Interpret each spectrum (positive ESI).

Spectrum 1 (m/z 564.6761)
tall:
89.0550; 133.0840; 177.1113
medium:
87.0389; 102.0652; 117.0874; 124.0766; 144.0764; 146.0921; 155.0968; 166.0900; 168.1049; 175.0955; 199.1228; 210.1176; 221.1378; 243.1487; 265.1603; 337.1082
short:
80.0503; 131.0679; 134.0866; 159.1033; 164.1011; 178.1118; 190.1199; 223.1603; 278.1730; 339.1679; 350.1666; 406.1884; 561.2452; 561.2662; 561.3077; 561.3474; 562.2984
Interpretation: Low-mass fragments fit 124.0766 C7H10NO+, 80.0503 C5H6N+. Formula: undetermined. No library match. RT = 3.2 min

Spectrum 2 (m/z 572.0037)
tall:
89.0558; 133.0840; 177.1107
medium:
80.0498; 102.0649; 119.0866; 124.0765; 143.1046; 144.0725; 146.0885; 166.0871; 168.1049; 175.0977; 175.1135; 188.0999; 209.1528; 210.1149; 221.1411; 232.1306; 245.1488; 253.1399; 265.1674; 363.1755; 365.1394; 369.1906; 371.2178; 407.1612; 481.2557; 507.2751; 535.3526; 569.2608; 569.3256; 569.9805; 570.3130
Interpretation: Low-mass fragments fit 124.0765 C7H10NO+, 80.0498 C5H6N+. Formula: undetermined. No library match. RT = 3.2 min

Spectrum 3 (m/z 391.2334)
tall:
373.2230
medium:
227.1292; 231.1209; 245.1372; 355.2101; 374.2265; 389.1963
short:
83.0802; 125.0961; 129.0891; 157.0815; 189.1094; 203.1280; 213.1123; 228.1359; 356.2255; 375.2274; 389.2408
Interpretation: Best ion formula, uncertain: C19H35O8+. RT = 3.2 min.
Peak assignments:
  373.2230 C19H33O7+ (loss of H2O)
  355.2101 C19H31O6+ (loss of 2 H2O)
  245.1372 C12H21O5+
  231.1209 C11H19O5+
  227.1292 C12H19O4+
  213.1123 C11H17O4+
  203.1280 C10H19O4+
  189.1094 C9H17O4+
  129.0891 C7H13O2+
  125.0961 C8H13O+

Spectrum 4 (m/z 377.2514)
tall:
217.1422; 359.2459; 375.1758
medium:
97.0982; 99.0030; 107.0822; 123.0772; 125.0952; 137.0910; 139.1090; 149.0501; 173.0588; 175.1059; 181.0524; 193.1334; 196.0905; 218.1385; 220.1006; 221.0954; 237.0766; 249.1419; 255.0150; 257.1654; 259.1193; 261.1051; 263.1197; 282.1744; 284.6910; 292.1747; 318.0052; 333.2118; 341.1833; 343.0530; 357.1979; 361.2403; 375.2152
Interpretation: Best ion formula, uncertain: C19H37O7+. A better scan would help confirm this. Much of the strong signal is not assigned to this ion. RT = 3.3 min

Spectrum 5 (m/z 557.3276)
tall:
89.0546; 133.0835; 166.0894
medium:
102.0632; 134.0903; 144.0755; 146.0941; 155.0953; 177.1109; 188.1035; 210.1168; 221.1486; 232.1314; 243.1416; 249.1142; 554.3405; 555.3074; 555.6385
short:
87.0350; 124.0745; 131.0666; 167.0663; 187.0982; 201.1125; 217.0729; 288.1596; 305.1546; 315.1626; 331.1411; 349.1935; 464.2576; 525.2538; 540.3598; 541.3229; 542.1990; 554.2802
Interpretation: Best ion formula, uncertain: C28H49N2O7S+. This ion alone may not settle the call. RT = 3.1 min

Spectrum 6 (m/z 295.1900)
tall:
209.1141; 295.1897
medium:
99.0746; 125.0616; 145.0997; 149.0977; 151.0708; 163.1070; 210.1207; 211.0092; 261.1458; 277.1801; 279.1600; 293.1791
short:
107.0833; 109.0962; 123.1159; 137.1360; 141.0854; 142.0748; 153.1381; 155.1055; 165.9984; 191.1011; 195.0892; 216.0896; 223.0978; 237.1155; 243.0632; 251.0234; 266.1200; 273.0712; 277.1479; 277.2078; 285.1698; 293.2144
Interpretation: Best ion formula, uncertain: C17H27O4+. Confidence 0.59. RT = 3.3 min.
Peak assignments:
  295.1897 C17H27O4+ (precursor)
  279.1600 C16H23O4+ (loss of CH4)
  277.1801 C17H25O3+ (loss of H2O)
  261.1458 C16H21O3+ (loss of CH6O)
  223.0978 C12H15O4+ (loss of C5H12)
  209.1141 C12H17O3+ (loss of C5H10O)
  155.1055 C9H15O2+
  145.0997 C11H13+
  123.1159 C9H15+

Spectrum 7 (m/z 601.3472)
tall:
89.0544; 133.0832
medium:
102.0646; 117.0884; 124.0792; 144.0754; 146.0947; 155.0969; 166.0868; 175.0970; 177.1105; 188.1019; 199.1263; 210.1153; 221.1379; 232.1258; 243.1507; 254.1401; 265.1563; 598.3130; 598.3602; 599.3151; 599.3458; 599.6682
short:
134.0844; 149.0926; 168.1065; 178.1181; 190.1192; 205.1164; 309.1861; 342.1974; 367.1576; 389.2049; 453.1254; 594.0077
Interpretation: Best ion formula, uncertain: C38H49O6+. This spectrum alone may not be enough to confirm it. Much of the strong signal is not assigned to this ion. RT = 3.2 min

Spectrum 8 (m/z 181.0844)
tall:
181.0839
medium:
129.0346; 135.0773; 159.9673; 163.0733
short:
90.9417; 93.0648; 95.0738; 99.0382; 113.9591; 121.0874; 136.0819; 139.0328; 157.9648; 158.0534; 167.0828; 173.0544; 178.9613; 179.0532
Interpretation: Best ion formula, uncertain: C10H13O3+. A better scan would help confirm this. RT = 3.3 min

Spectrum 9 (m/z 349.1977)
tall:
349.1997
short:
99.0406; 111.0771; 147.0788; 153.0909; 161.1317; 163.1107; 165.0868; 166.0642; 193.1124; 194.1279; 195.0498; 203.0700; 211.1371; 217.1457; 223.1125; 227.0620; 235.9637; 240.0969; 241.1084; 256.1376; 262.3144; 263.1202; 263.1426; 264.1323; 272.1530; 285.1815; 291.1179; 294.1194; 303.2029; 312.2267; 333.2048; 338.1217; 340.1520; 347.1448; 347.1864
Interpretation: The ion is C20H29O5+. A better scan would help confirm this. RT = 3.1 min

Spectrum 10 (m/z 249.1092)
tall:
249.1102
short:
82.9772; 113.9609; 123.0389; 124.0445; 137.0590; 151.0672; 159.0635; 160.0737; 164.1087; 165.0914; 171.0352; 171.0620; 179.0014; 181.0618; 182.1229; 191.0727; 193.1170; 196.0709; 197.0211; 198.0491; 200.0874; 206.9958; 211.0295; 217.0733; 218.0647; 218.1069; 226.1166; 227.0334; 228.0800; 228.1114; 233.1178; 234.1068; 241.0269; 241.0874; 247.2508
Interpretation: The ion is C12H18NaO4+. This ion alone may not settle the call. RT = 3.1 min

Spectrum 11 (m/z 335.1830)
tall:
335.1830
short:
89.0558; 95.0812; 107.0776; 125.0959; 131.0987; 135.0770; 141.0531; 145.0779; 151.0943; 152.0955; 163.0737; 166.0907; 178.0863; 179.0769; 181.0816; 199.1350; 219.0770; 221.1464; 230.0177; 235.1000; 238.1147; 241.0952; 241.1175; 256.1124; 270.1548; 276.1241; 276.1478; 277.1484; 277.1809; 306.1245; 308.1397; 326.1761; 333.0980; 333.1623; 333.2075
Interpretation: Best ion formula, uncertain: C17H28NaO5+. This ion alone may not settle the call. RT = 3.2 min

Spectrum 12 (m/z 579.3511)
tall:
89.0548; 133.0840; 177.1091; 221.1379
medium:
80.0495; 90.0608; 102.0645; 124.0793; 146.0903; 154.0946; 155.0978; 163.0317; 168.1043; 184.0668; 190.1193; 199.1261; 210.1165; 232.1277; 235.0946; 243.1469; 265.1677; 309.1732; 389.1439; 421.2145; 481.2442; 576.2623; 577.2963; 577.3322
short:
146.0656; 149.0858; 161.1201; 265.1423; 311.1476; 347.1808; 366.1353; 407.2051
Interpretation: Low-mass fragments fit 146.0903 C5H12N3O2+, 102.0645 C3H8N3O+, 80.0495 C5H6N+. Formula: undetermined. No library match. RT = 3.2 min

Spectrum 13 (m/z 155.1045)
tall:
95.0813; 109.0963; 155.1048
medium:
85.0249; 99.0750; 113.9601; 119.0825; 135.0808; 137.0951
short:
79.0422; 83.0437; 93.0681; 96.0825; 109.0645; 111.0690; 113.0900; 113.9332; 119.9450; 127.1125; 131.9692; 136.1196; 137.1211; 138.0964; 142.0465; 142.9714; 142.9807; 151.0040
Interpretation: Best ion formula, uncertain: C7H16NaO2+. A better scan would help confirm this. RT = 3.2 min

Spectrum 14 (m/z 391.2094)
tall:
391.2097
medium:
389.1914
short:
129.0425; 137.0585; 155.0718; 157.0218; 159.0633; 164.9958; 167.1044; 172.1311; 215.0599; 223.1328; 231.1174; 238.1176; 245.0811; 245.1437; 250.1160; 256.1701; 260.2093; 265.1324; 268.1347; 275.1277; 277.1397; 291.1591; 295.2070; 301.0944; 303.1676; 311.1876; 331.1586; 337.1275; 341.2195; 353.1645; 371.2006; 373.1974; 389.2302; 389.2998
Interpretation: Best ion formula, uncertain: C20H32NaO6+. RT = 3.3 min

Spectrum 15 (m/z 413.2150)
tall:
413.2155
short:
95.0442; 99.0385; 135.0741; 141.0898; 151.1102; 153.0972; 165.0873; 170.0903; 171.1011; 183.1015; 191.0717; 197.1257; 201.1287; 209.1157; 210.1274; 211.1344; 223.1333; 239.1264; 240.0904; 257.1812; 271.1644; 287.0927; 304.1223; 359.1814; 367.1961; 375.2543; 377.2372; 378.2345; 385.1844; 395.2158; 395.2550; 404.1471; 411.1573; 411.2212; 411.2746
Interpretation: The ion is C19H34NaO8+. This ion alone may not settle the call. RT = 3.2 min

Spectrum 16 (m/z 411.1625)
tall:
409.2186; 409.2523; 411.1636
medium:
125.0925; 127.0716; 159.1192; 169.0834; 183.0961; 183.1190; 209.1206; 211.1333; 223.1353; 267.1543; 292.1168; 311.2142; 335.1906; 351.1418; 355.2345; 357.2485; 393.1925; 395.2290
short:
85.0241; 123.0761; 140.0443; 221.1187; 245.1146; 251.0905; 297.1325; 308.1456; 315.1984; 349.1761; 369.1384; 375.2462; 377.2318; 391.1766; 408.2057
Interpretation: Best ion formula, uncertain: C18H28NaO9+. A better scan would help confirm this. RT = 3.3 min

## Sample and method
Species: Homo sapiens
Acquired on: maXis
Sample metadata: material: skin; clinical group: healthy
Title: DrugMetabolism
Tags: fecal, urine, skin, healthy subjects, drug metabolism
